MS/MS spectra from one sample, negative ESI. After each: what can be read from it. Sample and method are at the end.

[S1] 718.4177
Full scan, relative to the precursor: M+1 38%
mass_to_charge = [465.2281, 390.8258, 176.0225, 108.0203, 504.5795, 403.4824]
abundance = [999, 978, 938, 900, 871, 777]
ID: [M-H]- of C40H57N5O7; a weak lead is Carfilzomib, CC(C)CC(NC(=O)C(CCc1ccccc1)NC(=O)CN1CCOCC1)C(=O)NC(Cc1ccccc1)C(=O)NC(CC(C)C)C(=O)C1(C)CO1 or something close to it. RT 5.1 min. Collision energy 30.
Peaks: 108.0203 C4H2N3O-; 465.2281 C28H33O6-

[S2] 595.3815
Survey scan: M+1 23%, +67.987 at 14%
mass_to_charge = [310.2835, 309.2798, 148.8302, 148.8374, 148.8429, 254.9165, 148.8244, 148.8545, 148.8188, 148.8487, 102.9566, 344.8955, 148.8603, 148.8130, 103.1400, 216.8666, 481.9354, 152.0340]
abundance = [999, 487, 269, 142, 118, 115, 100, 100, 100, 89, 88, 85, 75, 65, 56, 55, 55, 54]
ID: The ion is C29H57NO9P-. The selected precursor is its M+1 isotope peak. RT 5.2 min. Collision energy 30.

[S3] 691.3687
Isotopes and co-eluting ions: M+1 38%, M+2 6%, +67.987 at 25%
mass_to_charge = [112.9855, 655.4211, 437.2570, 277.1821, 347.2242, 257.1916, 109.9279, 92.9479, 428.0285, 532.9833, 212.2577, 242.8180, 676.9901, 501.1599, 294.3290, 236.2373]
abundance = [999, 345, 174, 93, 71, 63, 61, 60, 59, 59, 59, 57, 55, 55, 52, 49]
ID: Ion formula probably C35H56NaO12-. This ion alone may not settle the call. RT 5.2 min. Collision energy 30.
Peaks: 112.9855 C2H2NaO4-; 257.1916 C18H25O-; 277.1821 C17H25O3-; 347.2242 C21H31O4-; 437.2570 C24H37O7-

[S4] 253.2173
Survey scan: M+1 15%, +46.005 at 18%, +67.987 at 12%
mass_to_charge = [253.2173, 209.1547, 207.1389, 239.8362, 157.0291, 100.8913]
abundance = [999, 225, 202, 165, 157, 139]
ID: Likely formula C16H30O2 ([M-H]-, ion C16H29O2-). RT 5.6 min. Collision energy 30.

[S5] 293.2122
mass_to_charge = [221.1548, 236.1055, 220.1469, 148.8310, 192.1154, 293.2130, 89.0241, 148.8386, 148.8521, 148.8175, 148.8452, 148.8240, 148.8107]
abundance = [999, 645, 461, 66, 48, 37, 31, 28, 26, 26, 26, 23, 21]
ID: Ion formula probably C16H30NaO3-. This ion alone may not settle the call. Some main peaks are unassigned, so the spectrum may be mixed. The spectrum may be mixed. RT 6.3 min. Collision energy 30.

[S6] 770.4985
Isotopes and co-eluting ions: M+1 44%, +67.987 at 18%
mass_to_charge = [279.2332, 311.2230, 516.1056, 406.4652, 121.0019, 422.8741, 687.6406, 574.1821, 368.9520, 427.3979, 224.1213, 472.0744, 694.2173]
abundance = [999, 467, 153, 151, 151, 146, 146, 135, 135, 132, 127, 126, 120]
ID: Likely formula C41H74NO10P ([M-H]-, ion C41H73NO10P-). RT 6.8 min. Collision energy 30.
Peaks: 279.2332 C18H31O2-; 311.2230 C18H31O4-

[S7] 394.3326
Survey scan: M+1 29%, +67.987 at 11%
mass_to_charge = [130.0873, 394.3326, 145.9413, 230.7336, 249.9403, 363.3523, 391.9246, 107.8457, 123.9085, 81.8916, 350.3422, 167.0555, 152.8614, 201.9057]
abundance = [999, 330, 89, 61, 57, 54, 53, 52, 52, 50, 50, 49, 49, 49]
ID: Likely formula C24H45NO3 ([M-H]-, ion C24H44NO3-). A better scan would help confirm this. RT 6.9 min. Collision energy 30.
Peaks: 130.0873 C6H12NO2-; 350.3422 C23H44NO- loss of CO2; 394.3326 C24H44NO3- precursor

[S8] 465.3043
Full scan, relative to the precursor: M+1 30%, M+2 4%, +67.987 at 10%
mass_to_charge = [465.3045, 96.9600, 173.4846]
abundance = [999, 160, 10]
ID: Likely formula C27H46O4S ([M-H]-, ion C27H45O4S-). A better scan would help confirm this. RT 7.1 min. Collision energy 30.
Candidates for C27H46O4S [M-H]-, with the chance of each: cholesterol sulfate, CC(C)CCCC(C)C1CCC2C3CC=C4CC(OS(=O)(=O)O)CCC4(C)C3CCC12C 37%; CC(C)CCCC(C)C1CCC2C3CC=C4C(OS(=O)(=O)O)CCCC4(C)C3CCC12C 14%; CC(CCC(C)(C)C)C1CCC2C3CC=C4CC(OS(=O)(=O)O)CCC4(C)C3CCC12C 8%; CC(C)CCCC(C)C1CCC2C3CC=C4CCCC(OS(=O)(=O)O)C4(C)C3CCC12C 7%; CC(C)CCCC(C)C1CC2C3CC=C4CC(OS(=O)(=O)O)CCC4(C)C3CCC2(C)C1 6%; none of these 28%
Peaks: 96.9600 HO4S-; 465.3045 C27H45O4S- precursor

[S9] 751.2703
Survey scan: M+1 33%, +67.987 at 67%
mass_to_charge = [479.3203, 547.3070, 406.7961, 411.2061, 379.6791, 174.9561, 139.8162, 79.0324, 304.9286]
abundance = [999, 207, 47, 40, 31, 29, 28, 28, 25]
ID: Candidate ion formulas, none certain: C29H53O18P2-, score 0.48. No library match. RT 7.3 min. Collision energy 30.

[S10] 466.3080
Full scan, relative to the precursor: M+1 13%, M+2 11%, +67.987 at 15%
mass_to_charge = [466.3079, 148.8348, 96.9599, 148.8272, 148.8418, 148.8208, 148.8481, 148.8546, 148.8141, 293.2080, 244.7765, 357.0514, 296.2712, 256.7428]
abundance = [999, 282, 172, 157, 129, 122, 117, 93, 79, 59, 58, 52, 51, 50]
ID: The ion is C27H45O4S-. The selected precursor is its M+1 isotope peak. RT 7.6 min. Collision energy 30.

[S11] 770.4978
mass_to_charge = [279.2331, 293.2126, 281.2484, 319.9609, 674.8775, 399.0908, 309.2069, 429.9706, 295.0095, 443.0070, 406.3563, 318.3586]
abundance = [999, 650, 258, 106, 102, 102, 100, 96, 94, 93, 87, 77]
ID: Tentatively the lipid PS 35:3 (C41H74NO10P, [M-H]-). RT 7.8 min. Collision energy 30.
Peaks: 279.2331 C18H31O2-; 281.2484 C18H33O2-; 293.2126 C18H29O3-; 309.2069 C18H29O4-; 406.3563 C22H48NO5-

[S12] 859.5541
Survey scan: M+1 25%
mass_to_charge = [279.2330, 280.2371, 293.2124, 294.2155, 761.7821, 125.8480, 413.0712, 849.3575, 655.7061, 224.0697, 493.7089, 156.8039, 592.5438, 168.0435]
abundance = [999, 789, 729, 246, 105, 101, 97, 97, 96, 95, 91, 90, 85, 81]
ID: Ion formula probably C45H81NO12P-. The selected precursor is its M+1 isotope peak. RT 7.9 min. Collision energy 30.

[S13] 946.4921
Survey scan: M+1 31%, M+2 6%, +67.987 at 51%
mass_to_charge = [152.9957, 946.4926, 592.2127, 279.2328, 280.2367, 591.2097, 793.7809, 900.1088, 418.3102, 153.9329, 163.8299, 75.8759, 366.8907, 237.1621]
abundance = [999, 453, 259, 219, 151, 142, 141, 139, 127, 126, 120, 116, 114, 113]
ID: [M-H]- of C47H80O15P2; a weak lead is DLCL 38:7, CCC=CCC=CCC=CCC=CCC=CCCCC(=O)OCC(O)COP(=O)(O)OCC(O)COP(=O)(O)OCC(O)COC(=O)CCCCCCCCC=CC=CCCCCC or something close to it. The selected precursor is its M+1 isotope peak. RT 8.1 min. Collision energy 30.

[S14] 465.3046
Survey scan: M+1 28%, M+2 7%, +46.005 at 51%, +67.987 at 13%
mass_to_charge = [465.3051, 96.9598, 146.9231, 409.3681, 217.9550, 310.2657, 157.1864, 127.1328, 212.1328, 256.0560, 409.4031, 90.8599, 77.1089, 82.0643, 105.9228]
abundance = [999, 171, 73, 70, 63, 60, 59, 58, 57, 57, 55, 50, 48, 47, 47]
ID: [M-H]- of C27H46O4S; a weak lead is cholesterol sulfate, CC(C)CCCC(C)C1CCC2C3CC=C4CC(OS(=O)(=O)O)CCC4(C)C3CCC12C or something close to it. RT 8.3 min. Collision energy 30.

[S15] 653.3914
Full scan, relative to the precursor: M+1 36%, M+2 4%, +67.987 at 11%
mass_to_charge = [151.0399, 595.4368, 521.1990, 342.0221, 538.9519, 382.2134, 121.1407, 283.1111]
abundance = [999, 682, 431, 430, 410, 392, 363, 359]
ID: Ion formula probably C35H57O11-. Some main peaks are unassigned, so the spectrum may be mixed. RT 8.4 min. Collision energy 30.

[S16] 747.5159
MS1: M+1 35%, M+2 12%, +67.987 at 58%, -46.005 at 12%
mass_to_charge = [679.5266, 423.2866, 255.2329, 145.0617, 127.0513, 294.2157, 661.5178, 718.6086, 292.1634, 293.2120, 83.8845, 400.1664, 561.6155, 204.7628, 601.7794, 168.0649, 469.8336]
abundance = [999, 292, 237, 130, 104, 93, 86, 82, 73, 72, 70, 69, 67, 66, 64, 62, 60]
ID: Ion formula probably C40H72N2NaO9-. This ion alone may not settle the call. RT 8.6 min. Collision energy 30.
Peaks: 127.0513 C5H7N2O2-; 145.0617 C5H9N2O3-; 168.0649 C6H11NNaO3-; 255.2329 C16H31O2-

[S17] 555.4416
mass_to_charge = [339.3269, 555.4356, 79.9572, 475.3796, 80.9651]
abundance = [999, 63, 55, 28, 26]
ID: Ion formula probably C36H59O4-. This ion alone may not settle the call. The spectrum may be mixed. RT 9.0 min. Collision energy 30.
Peaks: 339.3269 C22H43O2-; 555.4356 C36H59O4- precursor

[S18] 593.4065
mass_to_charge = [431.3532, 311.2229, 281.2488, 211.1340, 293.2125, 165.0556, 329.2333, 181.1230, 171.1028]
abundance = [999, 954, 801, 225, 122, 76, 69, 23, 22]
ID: Likely formula C34H58O8 ([M-H]-, ion C34H57O8-). The spectrum may be mixed. RT 9.0 min. Collision energy 30.
Peaks: 165.0556 C9H9O3-; 211.1340 C12H19O3-; 281.2488 C18H33O2-; 293.2125 C18H29O3-; 311.2229 C18H31O4-; 329.2333 C18H33O5-; 431.3532 C28H47O3-

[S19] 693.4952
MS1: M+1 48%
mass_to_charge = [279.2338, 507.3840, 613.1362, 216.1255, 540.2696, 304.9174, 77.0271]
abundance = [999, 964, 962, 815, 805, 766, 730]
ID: Ion formula probably C38H70NaO9-. This ion alone may not settle the call. RT 9.3 min. Collision energy 30.

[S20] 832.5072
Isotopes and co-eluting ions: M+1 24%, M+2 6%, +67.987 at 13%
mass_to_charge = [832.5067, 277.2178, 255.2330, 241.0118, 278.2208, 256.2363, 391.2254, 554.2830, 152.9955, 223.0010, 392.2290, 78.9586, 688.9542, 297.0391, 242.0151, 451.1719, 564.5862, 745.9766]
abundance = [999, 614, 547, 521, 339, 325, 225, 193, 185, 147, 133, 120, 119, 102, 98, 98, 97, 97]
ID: Lipid PI 34:3 (C43H77O13P, [M-H]-); chains and positions are not fixed. The selected precursor is its M+1 isotope peak. RT 9.3 min. Collision energy 30.

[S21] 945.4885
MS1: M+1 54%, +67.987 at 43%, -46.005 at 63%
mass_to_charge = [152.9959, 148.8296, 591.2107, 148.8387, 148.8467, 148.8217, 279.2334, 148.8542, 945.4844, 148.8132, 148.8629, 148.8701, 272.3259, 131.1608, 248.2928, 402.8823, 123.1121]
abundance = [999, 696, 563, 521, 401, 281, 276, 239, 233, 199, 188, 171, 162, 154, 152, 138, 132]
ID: The ion is C45H80NaO15P2-. This ion alone may not settle the call. Some main peaks are unassigned, so the spectrum may be mixed. RT 9.3 min. Collision energy 30.

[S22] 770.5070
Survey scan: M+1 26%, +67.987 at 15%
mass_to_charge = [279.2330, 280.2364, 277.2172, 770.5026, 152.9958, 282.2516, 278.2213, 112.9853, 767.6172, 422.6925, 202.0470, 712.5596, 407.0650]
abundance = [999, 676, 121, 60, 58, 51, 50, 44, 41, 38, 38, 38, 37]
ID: Ion formula probably C42H74O10P-. RT 9.6 min. Collision energy 30.

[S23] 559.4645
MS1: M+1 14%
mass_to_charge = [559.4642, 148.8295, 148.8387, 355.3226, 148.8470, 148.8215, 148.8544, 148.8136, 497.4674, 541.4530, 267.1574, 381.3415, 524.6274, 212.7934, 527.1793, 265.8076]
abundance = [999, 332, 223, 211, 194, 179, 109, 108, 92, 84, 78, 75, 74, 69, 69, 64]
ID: Ion formula probably C36H61O4-. The selected precursor is its M+2 isotope peak. RT 9.7 min. Collision energy 30.

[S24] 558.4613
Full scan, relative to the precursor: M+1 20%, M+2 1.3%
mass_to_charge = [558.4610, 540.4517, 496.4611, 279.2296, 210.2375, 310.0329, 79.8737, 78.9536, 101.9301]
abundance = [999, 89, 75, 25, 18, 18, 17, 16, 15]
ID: The ion is C36H61O4-. The selected precursor is its M+1 isotope peak. RT 9.9 min. Collision energy 30.

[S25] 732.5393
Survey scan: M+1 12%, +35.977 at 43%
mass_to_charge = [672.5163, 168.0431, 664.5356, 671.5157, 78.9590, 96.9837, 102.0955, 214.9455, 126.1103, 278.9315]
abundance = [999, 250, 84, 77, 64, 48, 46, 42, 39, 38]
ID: The ion is C39H76N2O8P-. The selected precursor is its M+1 isotope peak. RT 10.2 min. Collision energy 30.

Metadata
Organism or sample type: Helicoverpa armigera
MS platform: Thermo Fusion Tribrid Orbitrap
Method: negative mode
Time: late response (48 h)
Treatment: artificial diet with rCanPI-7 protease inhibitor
Material: whole larvae
Medium: artificial diet
Sample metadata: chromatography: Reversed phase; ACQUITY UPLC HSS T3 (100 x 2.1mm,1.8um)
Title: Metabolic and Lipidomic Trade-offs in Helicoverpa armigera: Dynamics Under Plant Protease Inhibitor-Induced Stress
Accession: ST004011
